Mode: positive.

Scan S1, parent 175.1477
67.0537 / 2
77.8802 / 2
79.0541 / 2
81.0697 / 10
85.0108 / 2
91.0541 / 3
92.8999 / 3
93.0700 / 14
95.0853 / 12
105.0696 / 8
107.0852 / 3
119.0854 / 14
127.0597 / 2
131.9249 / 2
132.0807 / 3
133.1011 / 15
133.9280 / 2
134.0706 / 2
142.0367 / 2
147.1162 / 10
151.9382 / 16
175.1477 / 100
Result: Composition C13H19+; not identified further. RT 440 s.
Fragment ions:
- 67.0537 C5H7+
- 79.0541 C6H7+
- 81.0697 C6H9+
- 91.0541 C7H7+
- 93.0700 C7H9+
- 95.0853 C7H11+
- 105.0696 C8H9+
- 107.0852 C8H11+
- 119.0854 C9H11+
- 133.1011 C10H13+
- 147.1162 C11H15+
- 175.1477 C13H19+ (precursor)

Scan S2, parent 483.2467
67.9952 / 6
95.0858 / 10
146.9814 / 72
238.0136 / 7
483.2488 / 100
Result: Best ion formula, uncertain: C23H41NaO7P+. This ion alone may not settle the call. RT 363 s.
Fragment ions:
- 95.0858 C7H11+
- 146.9814 C2H5NaO4P+
- 483.2488 C23H41NaO7P+ (precursor)

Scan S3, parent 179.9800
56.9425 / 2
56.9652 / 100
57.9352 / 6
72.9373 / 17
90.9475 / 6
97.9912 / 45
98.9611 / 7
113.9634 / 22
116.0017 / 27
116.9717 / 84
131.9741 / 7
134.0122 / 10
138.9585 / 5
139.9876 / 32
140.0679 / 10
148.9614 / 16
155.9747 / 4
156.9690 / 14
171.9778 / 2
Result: Likely inorganic or metal-containing ion. RT 412 s.

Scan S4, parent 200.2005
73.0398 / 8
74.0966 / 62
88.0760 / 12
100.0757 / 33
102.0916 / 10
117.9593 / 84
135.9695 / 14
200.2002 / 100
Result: Likely formula C12H25NO ([M+H]+, ion C12H26NO+). RT 360 s.
Possible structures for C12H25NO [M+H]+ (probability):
- 0.38 N,N-diethyloctanamide, CCCCCCCC(=O)N(CC)CC
- 0.07 Dodecanamide, CCCCCCCCCCCC(N)=O
- 0.55 other
Fragment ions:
- 74.0966 C4H12N+
- 88.0760 C4H10NO+
- 100.0757 C5H10NO+
- 102.0916 C5H12NO+
- 200.2002 C12H26NO+ (precursor)

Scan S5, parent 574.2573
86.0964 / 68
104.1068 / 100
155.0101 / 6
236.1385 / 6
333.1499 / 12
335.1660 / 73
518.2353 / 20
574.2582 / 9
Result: Small ions: 104.1068 C5H14NO+, 86.0964 C5H12N+. Formula: undetermined. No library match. RT 363 s.

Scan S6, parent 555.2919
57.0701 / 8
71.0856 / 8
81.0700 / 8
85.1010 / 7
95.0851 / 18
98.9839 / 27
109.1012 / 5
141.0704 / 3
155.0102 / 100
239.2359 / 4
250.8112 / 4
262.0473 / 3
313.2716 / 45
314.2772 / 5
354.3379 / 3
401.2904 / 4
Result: Tentatively the lipid LPI 16:0 (C25H49O12P, [M+H-H2O]+). RT 364 s.
Fragment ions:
- 57.0701 C4H9+
- 71.0856 C5H11+
- 81.0700 C6H9+
- 85.1010 C6H13+
- 95.0851 C7H11+
- 98.9839 H4O4P+
- 109.1012 C8H13+
- 155.0102 C3H8O5P+

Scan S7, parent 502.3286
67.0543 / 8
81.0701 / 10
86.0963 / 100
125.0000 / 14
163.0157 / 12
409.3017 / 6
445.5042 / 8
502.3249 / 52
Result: Formula candidates: C26H49NO6P+, score 0.64. The first would be C26H48NO6P as [M+H]+. Under C26H49NO6P+: assigned ions: 163.0157 C5H8O4P+, 125.0000 C2H6O4P+, 86.0963 C5H12N+, 81.0701 C6H9+, 67.0543 C5H7+. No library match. RT 363 s.

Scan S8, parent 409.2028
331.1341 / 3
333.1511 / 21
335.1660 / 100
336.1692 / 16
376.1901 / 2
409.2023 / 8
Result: Formula candidates: C23H26FN4O2+, score 0.23. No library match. RT 440 s.

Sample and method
Organism: Rattus
Acquired on: Q Exactive
Preparation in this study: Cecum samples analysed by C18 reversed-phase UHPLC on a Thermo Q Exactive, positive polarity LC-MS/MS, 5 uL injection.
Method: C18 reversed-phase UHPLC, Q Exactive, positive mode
Material: cecum
Title: SEED - Rat Cecum
Keywords: SEED, CMI, rat, cecum
